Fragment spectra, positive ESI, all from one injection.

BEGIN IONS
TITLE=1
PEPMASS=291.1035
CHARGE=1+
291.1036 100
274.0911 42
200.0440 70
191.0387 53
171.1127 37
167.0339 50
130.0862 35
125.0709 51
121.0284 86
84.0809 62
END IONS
Low-mass fragments fit 84.0809 C5H10N+. Often a marker: 84.0809 (lysine or pipecolate immonium); isomers are possible. No confident formula. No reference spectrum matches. RT = 0.3 min

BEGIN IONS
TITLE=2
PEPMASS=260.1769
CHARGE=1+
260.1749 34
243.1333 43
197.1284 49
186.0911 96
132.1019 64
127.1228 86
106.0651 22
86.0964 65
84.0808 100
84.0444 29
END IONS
Low-mass fragments fit 127.1228 C7H15N2+, 106.0651 C7H8N+, 86.0964 C5H12N+, 84.0808 C5H10N+, 84.0444 C4H6NO+. Often a marker: 86.0964 (leucine or isoleucine immonium), 84.0808 (lysine or pipecolate immonium), 84.0444 (glutamate or glutamine fragment); isomers are possible. No confident formula. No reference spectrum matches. RT = 0.7 min

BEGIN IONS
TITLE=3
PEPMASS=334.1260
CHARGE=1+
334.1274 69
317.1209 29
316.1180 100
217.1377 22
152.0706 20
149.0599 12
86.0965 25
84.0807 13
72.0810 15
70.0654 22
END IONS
Ion formula probably C15H19F3NO4+. RT = 1.5 min

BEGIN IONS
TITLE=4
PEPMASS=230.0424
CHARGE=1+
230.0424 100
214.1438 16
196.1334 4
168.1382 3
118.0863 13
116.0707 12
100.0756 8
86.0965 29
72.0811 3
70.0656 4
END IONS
Low-mass fragments fit 118.0863 C5H12NO2+, 116.0707 C5H10NO2+, 72.0811 C4H10N+, 70.0656 C4H8N+. No confident formula. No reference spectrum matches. RT = 1.5 min

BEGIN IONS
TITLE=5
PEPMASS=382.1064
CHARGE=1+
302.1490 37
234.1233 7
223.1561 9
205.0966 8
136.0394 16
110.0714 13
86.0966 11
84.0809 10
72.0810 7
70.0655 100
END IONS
Mass differences fit SO3 to 302.1490. Main product ions: 302.1490 C16H20N3O3+, 136.0394 C7H6NO2+, 70.0655 C4H8N+. Ion formula probably C16H20N3O6S+. RT = 1.6 min.
Candidates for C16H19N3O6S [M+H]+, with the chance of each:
- O=C(O)C(Cc1cn(S(=O)(=O)O)c2ccccc12)NC(=O)C1CCCN1 (in silico), p=0.13
- not listed, p=0.87

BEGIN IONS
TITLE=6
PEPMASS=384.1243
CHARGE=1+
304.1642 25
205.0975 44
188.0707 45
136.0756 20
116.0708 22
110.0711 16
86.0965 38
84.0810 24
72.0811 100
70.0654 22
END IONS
Main product ions: 304.1642 C16H22N3O3+, 205.0975 C11H13N2O2+, 188.0707 C11H10NO2+, 86.0965 C5H12N+, 84.0810 C5H10N+, 72.0811 C4H10N+. C16H22N3O6S+; most likely C16H21N3O6S as [M+H]+. No structure assigned. RT = 1.8 min.
Candidates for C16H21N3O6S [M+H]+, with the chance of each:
- CC(C)C(N)C(=O)NC(Cc1cn(S(=O)(=O)O)c2ccccc12)C(=O)O (in silico), p=0.13
- not listed, p=0.87

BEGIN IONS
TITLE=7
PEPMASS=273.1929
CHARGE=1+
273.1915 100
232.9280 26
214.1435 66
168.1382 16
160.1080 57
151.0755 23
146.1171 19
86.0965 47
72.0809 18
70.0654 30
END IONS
C12H25N4O3+; most likely C12H24N4O3 as [M+H]+. No structure assigned. A better scan would help confirm this. RT = 1.8 min

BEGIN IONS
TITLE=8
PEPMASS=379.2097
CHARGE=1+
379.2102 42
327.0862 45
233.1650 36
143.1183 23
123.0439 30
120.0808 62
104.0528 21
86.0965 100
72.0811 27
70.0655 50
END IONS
C16H31N2O8+; most likely C16H30N2O8 as [M+H]+. No structure assigned. A better scan would help confirm this. RT = 1.9 min

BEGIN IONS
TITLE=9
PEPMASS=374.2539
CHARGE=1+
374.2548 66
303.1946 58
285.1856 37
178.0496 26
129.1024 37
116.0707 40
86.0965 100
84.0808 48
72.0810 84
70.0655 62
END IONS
Low-mass fragments fit 116.0707 C5H10NO2+, 86.0965 C5H12N+, 84.0808 C5H10N+, 72.0810 C4H10N+, 70.0655 C4H8N+. Often a marker: 86.0965 (leucine or isoleucine immonium), 84.0808 (lysine or pipecolate immonium), 70.0655 (proline immonium); isomers are possible. Formula candidates: C19H36NO6+ (71% of fragment height). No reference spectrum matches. RT = 1.9 min

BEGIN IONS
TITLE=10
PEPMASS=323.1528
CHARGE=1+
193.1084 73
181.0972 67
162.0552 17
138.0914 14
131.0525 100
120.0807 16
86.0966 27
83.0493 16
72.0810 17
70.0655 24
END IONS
Low-mass fragments fit 120.0807 C8H10N+, 86.0966 C5H12N+, 72.0810 C4H10N+, 70.0655 C4H8N+. Often a marker: 120.0807 (phenylalanine immonium), 86.0966 (leucine or isoleucine immonium), 70.0655 (proline immonium); isomers are possible. Formula candidates: C15H23N4O2S+ (90% of fragment height). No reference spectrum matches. RT = 1.9 min

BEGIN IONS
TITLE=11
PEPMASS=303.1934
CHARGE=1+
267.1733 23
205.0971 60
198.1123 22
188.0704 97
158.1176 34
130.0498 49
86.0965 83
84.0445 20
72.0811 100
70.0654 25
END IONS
Mass differences fit 2 H2O to 267.1733. Low-mass fragments fit 130.0498 C5H8NO3+, 86.0965 C5H12N+, 84.0445 C4H6NO+, 72.0811 C4H10N+, 70.0654 C4H8N+. Often a marker: 86.0965 (leucine or isoleucine immonium), 84.0445 (glutamate or glutamine fragment), 70.0654 (proline immonium); isomers are possible. No confident formula. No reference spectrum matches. RT = 1.9 min

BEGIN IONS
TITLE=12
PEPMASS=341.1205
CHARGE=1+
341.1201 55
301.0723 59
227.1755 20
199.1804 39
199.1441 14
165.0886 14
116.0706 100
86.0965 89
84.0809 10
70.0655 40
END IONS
Mass differences fit C6H8O6 to 165.0886. Low-mass fragments fit 116.0706 C5H10NO2+, 86.0965 C5H12N+, 84.0809 C5H10N+, 70.0655 C4H8N+. Often a marker: 86.0965 (leucine or isoleucine immonium), 70.0655 (proline immonium); isomers are possible. No confident formula. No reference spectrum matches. RT = 2.1 min

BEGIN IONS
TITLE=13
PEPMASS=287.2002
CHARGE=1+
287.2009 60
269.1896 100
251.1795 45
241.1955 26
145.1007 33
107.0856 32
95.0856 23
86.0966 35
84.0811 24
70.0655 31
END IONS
Mass differences fit H2O to 269.1896, 2 H2O to 251.1795, CH2O2 to 241.1955. Low-mass fragments fit 145.1007 C11H13+, 107.0856 C8H11+, 86.0966 C5H12N+, 84.0811 C5H10N+, 70.0655 C4H8N+. Often a marker: 86.0966 (leucine or isoleucine immonium), 84.0811 (lysine or pipecolate immonium), 70.0655 (proline immonium); isomers are possible. No confident formula. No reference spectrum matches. RT = 2.2 min

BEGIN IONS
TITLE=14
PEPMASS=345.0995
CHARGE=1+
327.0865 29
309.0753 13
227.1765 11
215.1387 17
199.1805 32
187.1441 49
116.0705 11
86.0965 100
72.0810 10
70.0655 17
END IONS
Low-mass fragments fit 116.0705 C5H10NO2+, 86.0965 C5H12N+, 72.0810 C4H10N+, 70.0655 C4H8N+. Often a marker: 86.0965 (leucine or isoleucine immonium), 70.0655 (proline immonium); isomers are possible. No confident formula. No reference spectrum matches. RT = 2.2 min

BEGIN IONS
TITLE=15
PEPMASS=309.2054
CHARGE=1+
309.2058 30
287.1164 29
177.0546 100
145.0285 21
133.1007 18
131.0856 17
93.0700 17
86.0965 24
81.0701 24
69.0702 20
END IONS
Low-mass fragments fit 133.1007 C10H13+, 131.0856 C10H11+, 86.0965 C5H12N+, 81.0701 C6H9+, 69.0702 C5H9+. Often a marker: 86.0965 (leucine or isoleucine immonium); isomers are possible. No confident formula. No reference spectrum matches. RT = 2.2 min

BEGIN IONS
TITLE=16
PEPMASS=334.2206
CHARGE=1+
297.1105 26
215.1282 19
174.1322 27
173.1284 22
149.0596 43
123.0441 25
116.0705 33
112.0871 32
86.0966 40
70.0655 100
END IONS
Low-mass fragments fit 116.0705 C5H10NO2+, 86.0966 C5H12N+, 70.0655 C4H8N+. Often a marker: 86.0966 (leucine or isoleucine immonium), 70.0655 (proline immonium); isomers are possible. No confident formula. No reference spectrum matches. RT = 2.2 min

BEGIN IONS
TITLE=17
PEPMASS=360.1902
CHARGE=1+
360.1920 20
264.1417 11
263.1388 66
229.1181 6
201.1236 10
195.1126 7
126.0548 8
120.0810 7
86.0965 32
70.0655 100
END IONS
Assigned ions: 263.1388 C14H19N2O3+, 201.1236 C9H17N2O3+, 195.1126 C10H15N2O2+, 126.0548 C6H8NO2+, 86.0965 C5H12N+, 70.0655 C4H8N+. [M+H]+ of C19H25N3O4; probably Pro-Pro-Phe, O=C(O)C(Cc1ccccc1)NC(=O)C1CCCN1C(=O)C1CCCN1 or a near isomer. Class: Polypeptides. RT = 2.3 min.
Candidates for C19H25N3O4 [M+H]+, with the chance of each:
- Pro-Pro-Phe, O=C(O)C(Cc1ccccc1)NC(=O)C1CCCN1C(=O)C1CCCN1, p=0.70
- not listed, p=0.30

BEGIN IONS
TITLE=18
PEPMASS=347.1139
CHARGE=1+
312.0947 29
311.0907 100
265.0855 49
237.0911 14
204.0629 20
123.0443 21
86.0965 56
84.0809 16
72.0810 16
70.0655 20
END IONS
Low-mass fragments fit 86.0965 C5H12N+, 84.0809 C5H10N+, 72.0810 C4H10N+, 70.0655 C4H8N+. Often a marker: 86.0965 (leucine or isoleucine immonium), 84.0809 (lysine or pipecolate immonium), 70.0655 (proline immonium); isomers are possible. Formula candidates: C19H15N4O3+ (84% of fragment height). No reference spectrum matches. RT = 2.3 min

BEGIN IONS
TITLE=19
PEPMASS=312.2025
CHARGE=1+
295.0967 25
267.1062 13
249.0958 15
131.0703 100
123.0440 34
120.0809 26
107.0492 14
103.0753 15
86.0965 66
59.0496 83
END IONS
Low-mass fragments fit 86.0965 C5H12N+, 59.0496 C3H7O+. Often a marker: 86.0965 (leucine or isoleucine immonium); isomers are possible. Formula candidates: C13H30NO7+ (72% of fragment height). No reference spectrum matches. RT = 2.4 min

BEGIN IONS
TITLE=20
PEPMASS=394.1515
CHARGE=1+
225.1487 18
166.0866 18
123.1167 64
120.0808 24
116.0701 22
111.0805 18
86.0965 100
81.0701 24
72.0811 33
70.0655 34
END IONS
Low-mass fragments fit 123.1167 C9H15+, 86.0965 C5H12N+, 81.0701 C6H9+, 72.0811 C4H10N+, 70.0655 C4H8N+. Often a marker: 86.0965 (leucine or isoleucine immonium), 70.0655 (proline immonium); isomers are possible. No confident formula. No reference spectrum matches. RT = 2.4 min

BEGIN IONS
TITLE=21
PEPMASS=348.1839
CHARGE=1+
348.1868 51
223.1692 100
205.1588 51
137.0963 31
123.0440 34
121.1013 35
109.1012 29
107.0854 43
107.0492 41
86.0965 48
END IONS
Formula candidates: C16H30NO5S+ (100% of fragment height). The first would be C16H29NO5S as [M+H]+. If C16H30NO5S+: main product ions: 223.1692 C14H23O2+, 205.1588 C14H21O+, 107.0854 C8H11+, 86.0965 C5H12N+. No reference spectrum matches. RT = 2.4 min

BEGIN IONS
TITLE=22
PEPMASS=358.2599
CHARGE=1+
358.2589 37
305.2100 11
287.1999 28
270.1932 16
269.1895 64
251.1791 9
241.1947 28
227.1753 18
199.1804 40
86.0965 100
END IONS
Low-mass fragments fit 86.0965 C5H12N+. Often a marker: 86.0965 (leucine or isoleucine immonium); isomers are possible. No confident formula. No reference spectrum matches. RT = 2.6 min

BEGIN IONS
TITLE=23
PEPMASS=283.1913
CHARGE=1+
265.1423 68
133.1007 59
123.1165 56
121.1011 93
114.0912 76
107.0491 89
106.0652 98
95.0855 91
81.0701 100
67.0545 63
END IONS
Low-mass fragments fit 121.1011 C9H13+, 106.0652 C7H8N+, 95.0855 C7H11+, 81.0701 C6H9+, 67.0545 C5H7+. No confident formula. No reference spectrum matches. RT = 2.6 min

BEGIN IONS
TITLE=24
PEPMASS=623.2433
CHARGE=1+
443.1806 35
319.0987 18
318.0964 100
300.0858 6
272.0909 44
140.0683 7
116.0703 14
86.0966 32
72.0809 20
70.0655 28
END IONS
Mass differences fit C6H12O6 to 443.1806. Low-mass fragments fit 116.0703 C5H10NO2+, 86.0966 C5H12N+, 72.0809 C4H10N+, 70.0655 C4H8N+. Often a marker: 86.0966 (leucine or isoleucine immonium), 70.0655 (proline immonium); isomers are possible. No confident formula. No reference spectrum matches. RT = 2.6 min

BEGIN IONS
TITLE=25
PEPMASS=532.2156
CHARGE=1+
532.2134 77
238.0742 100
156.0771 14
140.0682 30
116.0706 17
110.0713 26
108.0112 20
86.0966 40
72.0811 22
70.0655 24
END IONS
Low-mass fragments fit 116.0706 C5H10NO2+, 86.0966 C5H12N+, 72.0811 C4H10N+, 70.0655 C4H8N+. Often a marker: 86.0966 (leucine or isoleucine immonium), 70.0655 (proline immonium); isomers are possible. No confident formula. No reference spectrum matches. RT = 2.7 min

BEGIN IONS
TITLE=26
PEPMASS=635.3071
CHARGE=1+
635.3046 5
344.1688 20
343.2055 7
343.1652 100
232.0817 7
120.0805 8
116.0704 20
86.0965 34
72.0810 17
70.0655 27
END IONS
Fragment formulas: 343.1652 C19H23N2O4+, 86.0965 C5H12N+. Ion formula probably C34H43N4O8+. RT = 2.9 min

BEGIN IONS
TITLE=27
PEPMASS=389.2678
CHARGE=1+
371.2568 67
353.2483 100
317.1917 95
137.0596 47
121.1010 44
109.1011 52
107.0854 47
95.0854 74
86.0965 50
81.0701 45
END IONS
Mass differences fit H2O to 371.2568, 2 H2O to 353.2483. Low-mass fragments fit 109.1011 C8H13+, 107.0854 C8H11+, 95.0854 C7H11+, 86.0965 C5H12N+, 81.0701 C6H9+. Often a marker: 86.0965 (leucine or isoleucine immonium); isomers are possible. No confident formula. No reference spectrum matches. RT = 3.0 min

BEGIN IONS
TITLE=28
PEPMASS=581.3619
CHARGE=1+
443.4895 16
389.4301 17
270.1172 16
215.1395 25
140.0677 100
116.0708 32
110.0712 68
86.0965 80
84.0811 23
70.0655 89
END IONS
Low-mass fragments fit 116.0708 C5H10NO2+, 86.0965 C5H12N+, 84.0811 C5H10N+, 70.0655 C4H8N+. Often a marker: 86.0965 (leucine or isoleucine immonium), 84.0811 (lysine or pipecolate immonium), 70.0655 (proline immonium); isomers are possible. No confident formula. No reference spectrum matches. RT = 3.0 min

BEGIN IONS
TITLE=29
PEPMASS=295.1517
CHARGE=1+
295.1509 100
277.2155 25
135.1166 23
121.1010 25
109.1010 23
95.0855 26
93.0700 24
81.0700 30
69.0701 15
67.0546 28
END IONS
Low-mass fragments fit 121.1010 C9H13+, 95.0855 C7H11+, 93.0700 C7H9+, 81.0700 C6H9+, 67.0546 C5H7+. No confident formula. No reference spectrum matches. RT = 3.0 min

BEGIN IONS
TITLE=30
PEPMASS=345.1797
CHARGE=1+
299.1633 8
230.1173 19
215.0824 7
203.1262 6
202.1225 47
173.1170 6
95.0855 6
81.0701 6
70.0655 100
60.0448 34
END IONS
Assigned ions: 202.1225 C13H16NO+, 70.0655 C4H8N+. C19H25N2O4+; most likely C19H24N2O4 as [M+H]+. No structure assigned. RT = 3.2 min

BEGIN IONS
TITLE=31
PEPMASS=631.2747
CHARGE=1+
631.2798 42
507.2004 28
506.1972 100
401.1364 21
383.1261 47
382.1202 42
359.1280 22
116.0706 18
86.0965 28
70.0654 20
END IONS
Low-mass fragments fit 116.0706 C5H10NO2+, 86.0965 C5H12N+, 70.0654 C4H8N+. Often a marker: 86.0965 (leucine or isoleucine immonium), 70.0654 (proline immonium); isomers are possible. No confident formula. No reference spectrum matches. RT = 3.2 min

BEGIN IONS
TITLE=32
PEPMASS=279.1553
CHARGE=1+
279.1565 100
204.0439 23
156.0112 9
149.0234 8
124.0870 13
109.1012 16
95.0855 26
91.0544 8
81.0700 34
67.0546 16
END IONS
Assigned ions: 109.1012 C8H13+, 95.0855 C7H11+, 91.0544 C7H7+, 81.0700 C6H9+, 67.0546 C5H7+. Ion formula probably C14H24NaO4+. RT = 3.7 min

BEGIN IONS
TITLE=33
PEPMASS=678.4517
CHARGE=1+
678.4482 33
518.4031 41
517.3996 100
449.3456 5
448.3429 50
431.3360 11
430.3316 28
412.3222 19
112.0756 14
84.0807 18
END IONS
Low-mass fragments fit 84.0807 C5H10N+. Often a marker: 84.0807 (lysine or pipecolate immonium); isomers are possible. Formula candidates: C38H65NO7P+ (90% of fragment height). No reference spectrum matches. RT = 3.8 min

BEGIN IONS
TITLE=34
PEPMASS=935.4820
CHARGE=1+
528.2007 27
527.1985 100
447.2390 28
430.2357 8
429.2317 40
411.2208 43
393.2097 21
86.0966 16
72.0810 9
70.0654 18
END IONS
Low-mass fragments fit 86.0966 C5H12N+, 72.0810 C4H10N+, 70.0654 C4H8N+. Often a marker: 86.0966 (leucine or isoleucine immonium), 70.0654 (proline immonium); isomers are possible. No confident formula. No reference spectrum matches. RT = 4.1 min

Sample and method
Source: Mus musculus
Acquired on: Q Exactive
Run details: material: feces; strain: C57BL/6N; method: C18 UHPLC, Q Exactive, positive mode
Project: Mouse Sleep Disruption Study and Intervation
